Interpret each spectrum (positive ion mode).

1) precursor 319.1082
Strong (over 25%) at m/z 160.076 [C10H10NO+] 187.087 [C11H11N2O+] 319.108 [precursor].
Weak (up to 25%) at m/z 158.060 [C10H8NO+] 170.060 [C11H8NO+] 173.071 [C10H9N2O+] 186.055 [C11H8NO2+] 273.102 [C18H13N2O+ loss of CH2O2] 291.113 [C18H15N2O2+ loss of CO] 301.097 [C19H13N2O2+ loss of H2O].
Best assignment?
C19H15N2O3+; most likely C19H14N2O3 as [M+H]+. No structure assigned. tR 315 s.

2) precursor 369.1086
Strong (over 25%) at m/z 231.077 [C12H11N2O3+] 249.087 [C12H13N2O4+].
Weak (up to 25%) at m/z 116.034 [C4H6NO3+] 121.029 [C7H5O2+] 185.071 [C11H9N2O+] 203.082 [C11H11N2O2+] 213.066 [C12H9N2O2+] 250.091.
Annotation?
C19H17N2O6+; most likely C19H16N2O6 as [M+H]+. No structure assigned. tR 316 s.
Structure candidates for C19H16N2O6 [M+H]+, most likely first: COc1cc(C=Cc2noc(-c3ccccc3O)n2)ccc1OCC(=O)O, p=0.36; CCOc1cccc2cc(C(=O)NNC(=O)c3ccccc3O)c(=O)oc12, p=0.29; none of these, p=0.35

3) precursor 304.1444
Strong (over 25%) at m/z 144.081 [C10H10N+] 171.092 [C11H11N2+].
Weak (up to 25%) at m/z 145.084 173.071 [C10H9N2O+].
What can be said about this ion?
Tentatively Evodiamine, CN1c2ccccc2C(=O)N2CCc3c([nH]c4ccccc34)C21 or a related isomer (C19H17N3O, [M+H]+). tR 335 s.
Structure candidates for C19H17N3O [M+H]+, most likely first: Evodiamine, CN1c2ccccc2C(=O)N2CCc3c([nH]c4ccccc34)C21, p=0.20; OC1=Nc2ccccc2C1C1NCCc2c1[nH]c1ccccc21, p=0.18; O=C1Nc2ccccc2CN2Cc3[nH]c4ccccc4c3CC12, p=0.06; 3-[2-(1H-indol-3-yl)ethyliminomethyl]-1H-indol-2-ol, Oc1[nH]c2ccccc2c1C=NCCc1c[nH]c2ccccc12, p=0.03; none of these, p=0.53

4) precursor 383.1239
Strong (over 25%) at m/z 199.087 [C12H11N2O+] 227.082 [C13H11N2O2+] 245.092 [C13H13N2O3+] 263.103 [C13H15N2O4+].
Weak (up to 25%) at m/z 121.029 [C7H5O2+] 130.050 [C5H8NO3+] 134.060 [C8H8NO+] 201.103 [C12H13N2O+] 217.098 [C12H13N2O2+] 246.096.
Identity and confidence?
Tentative composition C20H19N2O6+. tR 336 s.

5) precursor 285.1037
Strong (over 25%) at m/z 134.060 285.104 [precursor].
Weak (up to 25%) at m/z 123.080 [C8H11O+] 135.064 152.051 [C8H7FNO+].
Which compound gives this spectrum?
Tentative composition C16H14FN2O2+. tR 345 s.

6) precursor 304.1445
Strong (over 25%) at m/z 144.081 [C10H10N+] 171.092 [C11H11N2+].
Weak (up to 25%) at m/z 145.084 173.071 [C10H9N2O+].
Annotation?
Tentatively Evodiamine, CN1c2ccccc2C(=O)N2CCc3c([nH]c4ccccc34)C21 or a related isomer (C19H17N3O, [M+H]+). tR 361 s.
Structure candidates for C19H17N3O [M+H]+, most likely first: Evodiamine, CN1c2ccccc2C(=O)N2CCc3c([nH]c4ccccc34)C21, p=0.20; OC1=Nc2ccccc2C1C1NCCc2c1[nH]c1ccccc21, p=0.18; O=C1Nc2ccccc2CN2Cc3[nH]c4ccccc4c3CC12, p=0.06; 3-[2-(1H-indol-3-yl)ethyliminomethyl]-1H-indol-2-ol, Oc1[nH]c2ccccc2c1C=NCCc1c[nH]c2ccccc12, p=0.03; none of these, p=0.53

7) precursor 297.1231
Strong (over 25%) at m/z 164.071 [C9H10NO2+] 297.124 [precursor].
Weak (up to 25%) at m/z 123.081 [C8H11O+] 134.060 [C8H8NO+] 137.060 [C8H9O2+] 138.068 149.047 150.055 [C8H8NO2+] 256.170 282.101.
What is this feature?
C17H17N2O3+; most likely C17H16N2O3 as [M+H]+. No structure assigned. tR 372 s.
Structure candidates for C17H16N2O3 [M+H]+, most likely first: 3-[(2,4-dimethoxyphenyl)iminomethyl]-1H-indol-2-ol, COc1ccc(N=Cc2c(O)[nH]c3ccccc23)c(OC)c1, p=0.14; 3-[(3,5-dimethoxyphenyl)iminomethyl]-1H-indol-2-ol, COc1cc(N=Cc2c(O)[nH]c3ccccc23)cc(OC)c1, p=0.05; 3-[(3,4-dimethoxyphenyl)iminomethyl]-1H-indol-2-ol, COc1ccc(N=Cc2c(O)[nH]c3ccccc23)cc1OC, p=0.04; 3-[(2,5-dimethoxyphenyl)iminomethyl]-1H-indol-2-ol, COc1ccc(OC)c(N=Cc2c(O)[nH]c3ccccc23)c1, p=0.03; none of these, p=0.74

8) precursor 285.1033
Strong (over 25%) at m/z 134.060 [C8H8NO+] 285.104 [precursor].
Weak (up to 25%) at m/z 125.040 [C7H6FO+] 135.063 152.051 [C8H7FNO+] 270.080.
What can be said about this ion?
Tentative composition C16H14FN2O2+. tR 390 s.

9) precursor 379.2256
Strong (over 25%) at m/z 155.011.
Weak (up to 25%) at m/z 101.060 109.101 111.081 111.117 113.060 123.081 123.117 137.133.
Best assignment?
Low-mass fragments fit 123.117 C9H15+, 123.081 C8H11O+, 113.060 C6H9O2+, 111.117 C8H15+, 109.101 C8H13+. tR 447 s.

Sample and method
Species: Streptomyces sp.
MS platform: Q Exactive
Preparation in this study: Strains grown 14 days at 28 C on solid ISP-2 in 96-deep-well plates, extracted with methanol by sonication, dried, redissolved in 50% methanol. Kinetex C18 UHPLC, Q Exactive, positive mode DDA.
This injection: extract: methanol; time: 14 days; material: culture extract; medium: ISP-2 agar; method: C18 reversed phase, positive mode DDA, Q Exactive
Title: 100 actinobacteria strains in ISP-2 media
